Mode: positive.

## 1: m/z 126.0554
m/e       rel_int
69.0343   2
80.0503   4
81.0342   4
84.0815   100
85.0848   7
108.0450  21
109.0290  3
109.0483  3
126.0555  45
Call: Ion C6H8NO2+, likely [M+H]+ of C6H7NO2; structure open. Much of the strong signal is not assigned to this ion. Observed at 138 s.

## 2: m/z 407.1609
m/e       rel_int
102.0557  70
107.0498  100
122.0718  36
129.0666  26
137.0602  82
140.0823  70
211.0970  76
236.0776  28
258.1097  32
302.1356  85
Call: Low-mass fragments fit 140.0823 C6H10N3O+, 129.0666 C5H9N2O2+, 122.0718 C6H8N3+, 107.0498 C7H7O+, 102.0557 C4H8NO2+. Candidate ion formulas, none certain: C15H27N4O7S+ 0.31. Observed at 137 s.

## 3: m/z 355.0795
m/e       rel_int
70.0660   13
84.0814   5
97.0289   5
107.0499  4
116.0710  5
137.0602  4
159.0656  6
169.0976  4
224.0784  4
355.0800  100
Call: Low-mass fragments fit 169.0976 C8H13N2O2+, 116.0710 C5H10NO2+, 107.0499 C7H7O+, 97.0289 C5H5O2+, 84.0814 C5H10N+. Commonly read as 84.0814 (lysine or pipecolate immonium), though other structures fit. Observed at 139 s.

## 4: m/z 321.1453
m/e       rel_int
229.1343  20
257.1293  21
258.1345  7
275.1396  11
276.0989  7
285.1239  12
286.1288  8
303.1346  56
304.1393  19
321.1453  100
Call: Tentative composition C16H21N2O5+. Observed at 139 s.
Assigned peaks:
  229.1343: C14H17N2O+ (C2H4O4 lost)
  257.1293: C15H17N2O2+ (CH2O2 + H2O lost)
  275.1396: C15H19N2O3+ (CH2O2 lost)
  285.1239: C16H17N2O3+ (2 H2O lost)
  303.1346: C16H19N2O4+ (H2O lost)
  321.1453: C16H21N2O5+ precursor
Chance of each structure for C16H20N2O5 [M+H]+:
  O=C(O)CCCC(NCCc1c[nH]c2ccc(O)cc12)C(=O)O (in silico) (0.12)
  other (0.88)

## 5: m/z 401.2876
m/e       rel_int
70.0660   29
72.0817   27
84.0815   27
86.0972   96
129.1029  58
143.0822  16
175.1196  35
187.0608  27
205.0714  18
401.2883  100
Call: [M+H]+ of C18H36N6O4; a weak lead is CCCCC(NC(=O)C(N)C(C)CC)C(=O)NC(CCCN=C(N)N)C(=O)O or something close to it. Observed at 134 s.
Assigned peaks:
  70.0660: C4H8N+
  72.0817: C4H10N+
  84.0815: C5H10N+
  86.0972: C5H12N+
  129.1029: C6H13N2O+
  143.0822: C6H11N2O2+
  175.1196: C6H15N4O2+
  401.2883: C18H37N6O4+ precursor

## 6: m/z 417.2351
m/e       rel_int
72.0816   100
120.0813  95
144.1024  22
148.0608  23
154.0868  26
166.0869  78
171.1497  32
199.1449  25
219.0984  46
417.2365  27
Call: Tentative composition C18H33N4O7+. The call may need more than this one scan. Observed at 137 s.
Assigned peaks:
  72.0816: C4H10N+
  120.0813: C8H10N+
  144.1024: C7H14NO2+
  148.0608: C5H10NO4+
  154.0868: C8H12NO2+
  166.0869: C9H12NO2+
  171.1497: C9H19N2O+
  199.1449: C10H19N2O2+
  219.0984: C8H15N2O5+
  417.2365: C18H33N4O7+ precursor

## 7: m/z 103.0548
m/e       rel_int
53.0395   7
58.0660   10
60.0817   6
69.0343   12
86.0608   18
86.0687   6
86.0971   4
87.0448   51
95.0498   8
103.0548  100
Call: Tentative composition C8H7+. Possibly formed in the source. Observed at 141 s.

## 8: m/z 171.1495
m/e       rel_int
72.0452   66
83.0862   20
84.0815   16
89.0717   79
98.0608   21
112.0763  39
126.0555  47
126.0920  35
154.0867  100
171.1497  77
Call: Ion C9H19N2O+, likely [M+H]+ of C9H18N2O; structure open. Observed at 135 s.
Assigned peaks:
  72.0452: C3H6NO+ (C6H13N lost)
  83.0862: C6H11+ (C3H8N2O lost)
  84.0815: C5H10N+ (C4H9NO lost)
  89.0717: C3H9N2O+ (C6H10 lost)
  98.0608: C5H8NO+ (C4H11N lost)
  112.0763: C6H10NO+ (C3H9N lost)
  126.0920: C7H12NO+ (C2H7N lost)
  171.1497: C9H19N2O+ precursor
Chance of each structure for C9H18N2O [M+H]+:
  3-Cyclohexyl-1,1-dimethylurea, CN(C)C(=O)NC1CCCCC1 (0.18)
  other (0.82)

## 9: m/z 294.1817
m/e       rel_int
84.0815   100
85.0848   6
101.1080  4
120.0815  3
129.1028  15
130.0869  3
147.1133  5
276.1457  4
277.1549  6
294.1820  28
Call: [M+H]+ of C15H23N3O3; a weak lead is Lysylphenylalanine, NCCCCC(N)C(=O)NC(Cc1ccccc1)C(=O)O or something close to it. Class: Carboxylic acids and derivatives. Observed at 132 s.
Assigned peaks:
  84.0815: C5H10N+
  101.1080: C5H13N2+
  129.1028: C6H13N2O+
  147.1133: C6H15N2O2+
  294.1820: C15H24N3O3+ precursor
Chance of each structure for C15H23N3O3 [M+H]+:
  Lysylphenylalanine, NCCCCC(N)C(=O)NC(Cc1ccccc1)C(=O)O (0.59)
  phenylalanyllysine, NCCCCC(NC(=O)C(N)Cc1ccccc1)C(=O)O (0.06)
  other (0.35)

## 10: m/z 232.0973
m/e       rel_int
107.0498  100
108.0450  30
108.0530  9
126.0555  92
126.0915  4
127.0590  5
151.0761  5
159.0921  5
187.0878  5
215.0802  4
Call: Ion C13H14NO3+, likely [M+H]+ of C13H13NO3; structure open. Observed at 144 s.
Assigned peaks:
  107.0498: C7H7O+
  108.0450: C6H6NO+
  126.0555: C6H8NO2+
  151.0761: C9H11O2+ (C4H3NO lost)

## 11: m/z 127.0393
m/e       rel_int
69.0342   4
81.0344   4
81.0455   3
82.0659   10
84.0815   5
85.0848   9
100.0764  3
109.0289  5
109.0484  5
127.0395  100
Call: Losses from the precursor: H2O to 109.0289, CH2O2 to 81.0344. Low-mass fragments fit 109.0289 C6H5O2+, 81.0455 C4H5N2+, 81.0344 C5H5O+, 69.0342 C4H5O+. Observed at 134 s.

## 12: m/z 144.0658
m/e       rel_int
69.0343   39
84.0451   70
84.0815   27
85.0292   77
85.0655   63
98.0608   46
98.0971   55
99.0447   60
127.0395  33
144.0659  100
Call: Ion formula C6H10NO3+; adduct and structure open. This scan alone may not settle the call. Observed at 131 s.
Assigned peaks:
  69.0343: C4H5O+ (C2H5NO2 lost)
  84.0451: C4H6NO+ (C2H4O2 lost)
  85.0292: C4H5O2+ (C2H5NO lost)
  85.0655: C5H9O+ (CHNO2 lost)
  98.0608: C5H8NO+ (CH2O2 lost)
  99.0447: C5H7O2+ (CH3NO lost)
  127.0395: C6H7O3+ (NH3 lost)
  144.0659: C6H10NO3+ precursor

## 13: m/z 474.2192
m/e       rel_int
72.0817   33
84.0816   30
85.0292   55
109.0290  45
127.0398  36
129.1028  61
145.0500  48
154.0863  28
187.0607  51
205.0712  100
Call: Low-mass fragments fit 129.1028 C6H13N2O+, 127.0398 C6H7O3+, 109.0290 C6H5O2+, 85.0292 C4H5O2+, 84.0816 C5H10N+. Commonly read as 84.0816 (lysine or pipecolate immonium), though other structures fit. Observed at 133 s.

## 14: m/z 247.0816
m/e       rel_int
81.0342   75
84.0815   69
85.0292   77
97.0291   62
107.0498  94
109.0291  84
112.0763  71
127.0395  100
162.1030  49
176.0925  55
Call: Losses from the precursor: C6H10O5 to 85.0292. Low-mass fragments fit 127.0395 C6H7O3+, 112.0763 C6H10NO+, 109.0291 C6H5O2+, 107.0498 C7H7O+, 97.0291 C5H5O2+, 85.0292 C4H5O2+, 84.0815 C5H10N+, 81.0342 C5H5O+. Commonly read as 84.0815 (lysine or pipecolate immonium), though other structures fit. Observed at 144 s.

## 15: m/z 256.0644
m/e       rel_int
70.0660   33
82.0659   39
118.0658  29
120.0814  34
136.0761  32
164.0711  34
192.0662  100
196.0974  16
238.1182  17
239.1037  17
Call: Candidate ion formulas, none certain: C11H14NO4S+ 0.75. If right, neutral C11H13NO4S, [M+H]+. Assuming C11H14NO4S+: fragments: 196.0974 C10H14NO3+, 192.0662 C10H10NO3+, 164.0711 C9H10NO2+, 136.0761 C8H10NO+, 120.0814 C8H10N+, 118.0658 C8H8N+, 82.0659 C5H8N+, 70.0660 C4H8N+. Observed at 136 s.

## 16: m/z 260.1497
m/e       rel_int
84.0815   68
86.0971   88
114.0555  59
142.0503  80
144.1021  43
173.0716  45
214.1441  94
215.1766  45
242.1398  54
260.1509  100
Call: Ion C12H22NO5+, likely [M+H]+ of C12H21NO5; structure open. Observed at 140 s.
Assigned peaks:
  84.0815: C5H10N+
  86.0971: C5H12N+
  114.0555: C5H8NO2+
  142.0503: C6H8NO3+
  144.1021: C7H14NO2+
  214.1441: C11H20NO3+ (CH2O2 lost)
  242.1398: C12H20NO4+ (H2O lost)
  260.1509: C12H22NO5+ precursor

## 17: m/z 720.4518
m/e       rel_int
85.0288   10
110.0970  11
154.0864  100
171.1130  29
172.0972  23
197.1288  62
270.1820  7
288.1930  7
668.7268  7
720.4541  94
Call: Low-mass fragments fit 110.0970 C7H12N+, 85.0288 C4H5O2+. Observed at 140 s.

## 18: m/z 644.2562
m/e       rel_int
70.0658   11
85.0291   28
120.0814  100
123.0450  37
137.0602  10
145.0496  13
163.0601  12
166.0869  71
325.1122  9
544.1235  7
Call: Low-mass fragments fit 123.0450 C7H7O2+, 120.0814 C8H10N+, 85.0291 C4H5O2+, 70.0658 C4H8N+. Commonly read as 120.0814 (phenylalanine immonium), though other structures fit. Observed at 140 s.

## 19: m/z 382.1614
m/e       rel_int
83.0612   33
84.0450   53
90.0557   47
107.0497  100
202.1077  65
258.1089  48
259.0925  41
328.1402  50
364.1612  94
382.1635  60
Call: Tentative composition C17H24N3O7+. The call may need more than this one scan. Observed at 137 s.
Assigned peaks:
  83.0612: C4H7N2+
  84.0450: C4H6NO+
  90.0557: C3H8NO2+
  107.0497: C7H7O+
  202.1077: C9H16NO4+
  258.1089: C10H16N3O5+
  328.1402: C15H22NO7+ (C2H2N2 lost)
  382.1635: C17H24N3O7+ precursor
Chance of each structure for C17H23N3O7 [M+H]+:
  Phe-Asp-Thr, CC(O)C(NC(=O)C(CC(=O)O)NC(=O)C(N)Cc1ccccc1)C(=O)O (0.26)
  Phe-Ser-Glu, NC(Cc1ccccc1)C(=O)NC(CO)C(=O)NC(CCC(=O)O)C(=O)O (0.03)
  other (0.71)

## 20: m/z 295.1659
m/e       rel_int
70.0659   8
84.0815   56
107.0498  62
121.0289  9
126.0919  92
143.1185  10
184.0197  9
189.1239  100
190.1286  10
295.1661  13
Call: [M+H]+ of C15H22N2O4; a weak lead is CC(=O)NC(CCCCNCc1ccccc1O)C(=O)O or something close to it. Observed at 139 s.
Assigned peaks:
  70.0659: C4H8N+
  84.0815: C5H10N+
  107.0498: C7H7O+
  121.0289: C7H5O2+
  126.0919: C7H12NO+
  143.1185: C7H15N2O+
  189.1239: C8H17N2O3+
  295.1661: C15H23N2O4+ precursor

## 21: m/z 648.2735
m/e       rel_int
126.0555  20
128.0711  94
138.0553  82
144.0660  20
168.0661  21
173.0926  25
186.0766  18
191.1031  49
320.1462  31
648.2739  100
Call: Ion C26H42N5O14+, likely [M+H]+ of C26H41N5O14; structure open. Observed at 133 s.
Assigned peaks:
  126.0555: C6H8NO2+
  128.0711: C6H10NO2+
  138.0553: C7H8NO2+
  144.0660: C6H10NO3+
  168.0661: C8H10NO3+
  173.0926: C7H13N2O3+
  186.0766: C8H12NO4+
  191.1031: C7H15N2O4+
  320.1462: C12H22N3O7+
  648.2739: C26H42N5O14+ precursor
Chance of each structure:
  CC(=O)NC1C2OCC(O2)C(O)C1OC(C)C(=O)NC(C)C(=O)NC(CCC(=O)NC(CCCC(N)C(=O)O)C(=O)O)C(=O)O as [M+H]+ (0.21)
  CC(=O)NC1C(O)OC(CO)C(O)C1OC(C)C(=O)NC(C)C(=O)NC(CCC(=O)NC(CCCC(N)C(=O)O)C(=O)O)C(=O)O as [M+H-H2O]+ (0.13)
  other (0.66)

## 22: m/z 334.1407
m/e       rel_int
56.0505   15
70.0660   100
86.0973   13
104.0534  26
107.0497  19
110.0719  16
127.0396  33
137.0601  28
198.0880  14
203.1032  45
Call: Low-mass fragments fit 127.0396 C6H7O3+, 110.0719 C5H8N3+, 107.0497 C7H7O+, 86.0973 C5H12N+, 70.0660 C4H8N+. Commonly read as 110.0719 (histidine immonium), 70.0660 (proline immonium), though other structures fit. Candidate ion formulas, none certain: C16H20N3O5+ 0.17. Observed at 134 s.

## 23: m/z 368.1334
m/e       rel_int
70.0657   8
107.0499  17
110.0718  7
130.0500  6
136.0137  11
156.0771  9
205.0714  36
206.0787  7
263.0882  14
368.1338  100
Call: Low-mass fragments fit 156.0771 C6H10N3O2+, 110.0718 C5H8N3+, 107.0499 C7H7O+, 70.0657 C4H8N+. Commonly read as 110.0718 (histidine immonium), 70.0657 (proline immonium), though other structures fit. Observed at 143 s.

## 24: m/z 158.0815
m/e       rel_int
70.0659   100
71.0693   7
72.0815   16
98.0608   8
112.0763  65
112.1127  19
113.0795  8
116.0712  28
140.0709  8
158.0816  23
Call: Likely N-acetylproline, CC(=O)N1CCCC1C(=O)O (C7H11NO3, [M+H]+). Observed at 141 s.
Assigned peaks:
  70.0659: C4H8N+ pyrrolinium (proline/pyrrolidine immonium)
  72.0815: C4H10N+ (C3H2O3 lost)
  98.0608: C5H8NO+ (C2H4O2 lost)
  112.0763: C6H10NO+ (CH2O2 lost)
  116.0712: C5H10NO2+ (C2H2O lost)
  140.0709: C7H10NO2+ (H2O lost)
  158.0816: C7H12NO3+ precursor
Chance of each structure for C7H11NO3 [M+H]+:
  N-acetylproline, CC(=O)N1CCCC1C(=O)O (0.79)
  other (0.21)

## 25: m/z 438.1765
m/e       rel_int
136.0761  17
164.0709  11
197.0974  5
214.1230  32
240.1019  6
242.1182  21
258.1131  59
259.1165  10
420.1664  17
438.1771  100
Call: Ion C21H28NO9+, likely [M+H]+ of C21H27NO9; structure open. Observed at 141 s.
Assigned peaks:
  136.0761: C8H10NO+
  164.0709: C9H10NO2+
  197.0974: C14H13O+
  214.1230: C14H16NO+
  242.1182: C15H16NO2+
  258.1131: C15H16NO3+
  420.1664: C21H26NO8+ (H2O lost)
  438.1771: C21H28NO9+ precursor

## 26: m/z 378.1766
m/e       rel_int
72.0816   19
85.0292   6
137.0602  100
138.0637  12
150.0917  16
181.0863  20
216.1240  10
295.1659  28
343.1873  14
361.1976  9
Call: Tentative composition C16H28NO9+. Observed at 145 s.
Assigned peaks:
  85.0292: C4H5O2+
  137.0602: C8H9O2+
  150.0917: C9H12NO+
  181.0863: C10H13O3+
  216.1240: C10H18NO4+
Chance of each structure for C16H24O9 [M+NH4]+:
  COc1cc(OC2OC(CO)C(O)C(O)C2O)ccc1CC(O)CO (0.18)
  COc1cc(CC(O)CO)ccc1OC1OC(CO)C(O)C(O)C1O (0.03)
  other (0.79)

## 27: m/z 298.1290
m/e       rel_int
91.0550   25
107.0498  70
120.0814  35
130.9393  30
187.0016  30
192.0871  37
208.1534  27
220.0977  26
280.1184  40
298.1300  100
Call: Ion C14H20NO6+, likely [M+H]+ of C14H19NO6; structure open. Observed at 136 s.
Assigned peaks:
  91.0550: C7H7+
  107.0498: C7H7O+
  120.0814: C8H10N+
  192.0871: C7H14NO5+
  220.0977: C12H14NO3+ (C2H6O3 lost)
  298.1300: C14H20NO6+ precursor

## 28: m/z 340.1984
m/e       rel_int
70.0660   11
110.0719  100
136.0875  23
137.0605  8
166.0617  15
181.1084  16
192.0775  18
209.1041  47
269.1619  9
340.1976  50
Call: [M+H]+ of C15H25N5O4; a weak lead is CC(C)CC(NC(=O)C(Cc1cnc[nH]1)NC(=O)C(C)N)C(=O)O or something close to it. Observed at 136 s.
Assigned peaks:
  70.0660: C4H8N+
  110.0719: C5H8N3+
  136.0875: C7H10N3+
  137.0605: C8H9O2+
  166.0617: C7H8N3O2+
  181.1084: C8H13N4O+
  192.0775: C9H10N3O2+
  209.1041: C9H13N4O2+
  269.1619: C12H21N4O3+ (C3H5NO lost)
  340.1976: C15H26N5O4+ precursor

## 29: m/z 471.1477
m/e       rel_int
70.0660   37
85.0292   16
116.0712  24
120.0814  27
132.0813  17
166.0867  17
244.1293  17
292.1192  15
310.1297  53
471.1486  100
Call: Low-mass fragments fit 132.0813 C9H10N+, 120.0814 C8H10N+, 116.0712 C5H10NO2+, 85.0292 C4H5O2+, 70.0660 C4H8N+. Commonly read as 120.0814 (phenylalanine immonium), 70.0660 (proline immonium), though other structures fit. Observed at 143 s.

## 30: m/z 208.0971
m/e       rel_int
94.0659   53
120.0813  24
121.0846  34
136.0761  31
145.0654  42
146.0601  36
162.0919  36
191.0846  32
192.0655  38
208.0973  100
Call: Ion C11H14NO3+, likely [M+H]+ of C11H13NO3; structure open. Observed at 139 s.
Assigned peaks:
  94.0659: C6H8N+
  120.0813: C8H10N+ (C3H4O3 lost)
  136.0761: C8H10NO+ (C3H4O2 lost)
  145.0654: C10H9O+ (CH5NO2 lost)
  146.0601: C9H8NO+ (C2H6O2 lost)
  162.0919: C10H12NO+ (CH2O2 lost)
  208.0973: C11H14NO3+ precursor

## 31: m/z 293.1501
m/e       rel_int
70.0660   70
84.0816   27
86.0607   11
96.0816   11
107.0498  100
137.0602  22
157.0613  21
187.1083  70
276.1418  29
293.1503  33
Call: Tentative composition C15H21N2O4+. The call may need more than this one scan. Observed at 145 s.
Assigned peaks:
  70.0660: C4H8N+
  84.0816: C5H10N+
  86.0607: C4H8NO+
  96.0816: C6H10N+
  107.0498: C7H7O+
  137.0602: C8H9O2+
  157.0613: C6H9N2O3+
  187.1083: C8H15N2O3+
  293.1503: C15H21N2O4+ precursor

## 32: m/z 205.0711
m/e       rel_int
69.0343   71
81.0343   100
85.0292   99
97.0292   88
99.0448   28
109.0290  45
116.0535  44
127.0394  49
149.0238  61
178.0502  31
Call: Low-mass fragments fit 127.0394 C6H7O3+, 99.0448 C5H7O2+, 97.0292 C5H5O2+, 85.0292 C4H5O2+, 81.0343 C5H5O+, 69.0343 C4H5O+. Observed at 138 s.

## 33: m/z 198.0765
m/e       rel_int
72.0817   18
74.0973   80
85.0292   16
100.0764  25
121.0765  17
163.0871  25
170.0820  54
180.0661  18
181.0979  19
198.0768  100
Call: Ion formula C9H12NO4+; adduct and structure open. Observed at 136 s.

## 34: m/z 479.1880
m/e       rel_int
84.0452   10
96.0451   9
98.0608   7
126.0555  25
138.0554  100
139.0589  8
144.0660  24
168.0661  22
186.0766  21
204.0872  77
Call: [M+H-H2O]+ of C19H32N2O13; probably (NAG)(NAM)-None, CC(=O)NC1C(OC2C(CO)OC(O)C(NC(C)=O)C2OC(C)C(=O)O)OC(CO)C(O)C1O or a near isomer. Class: Organooxygen compounds. Observed at 135 s.
Assigned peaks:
  84.0452: C4H6NO+
  96.0451: C5H6NO+
  98.0608: C5H8NO+
  126.0555: C6H8NO2+
  138.0554: C7H8NO2+
  144.0660: C6H10NO3+
  168.0661: C8H10NO3+
  186.0766: C8H12NO4+
  204.0872: C8H14NO5+
Chance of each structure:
  (NAG)(NAM)-None, CC(=O)NC1C(OC2C(CO)OC(O)C(NC(C)=O)C2OC(C)C(=O)O)OC(CO)C(O)C1O as [M+H-H2O]+ (0.24)
  (NAG)(anNAM)-None, CC(=O)NC1C(OC2C3COC(O3)C(NC(C)=O)C2OC(C)C(=O)O)OC(CO)C(O)C1O as [M+H]+ (0.07)
  beta-MurNAc-(1->4)-GlcpNAc, CC(=O)NC1C(O)OC(CO)C(OC2OC(CO)C(O)C(OC(C)C(=O)O)C2NC(C)=O)C1O as [M+H-H2O]+ (0.07)
  CC(=O)NC1C(OC(=O)C(C)OC2C(O)C(CO)OC(O)C2NC(C)=O)OC(CO)C(O)C1O as [M+H-H2O]+ (0.03)
  other (0.59)

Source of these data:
Sample origin: Cyrtopodium glutiniferum
Instrument: Q Exactive Plus
Preparation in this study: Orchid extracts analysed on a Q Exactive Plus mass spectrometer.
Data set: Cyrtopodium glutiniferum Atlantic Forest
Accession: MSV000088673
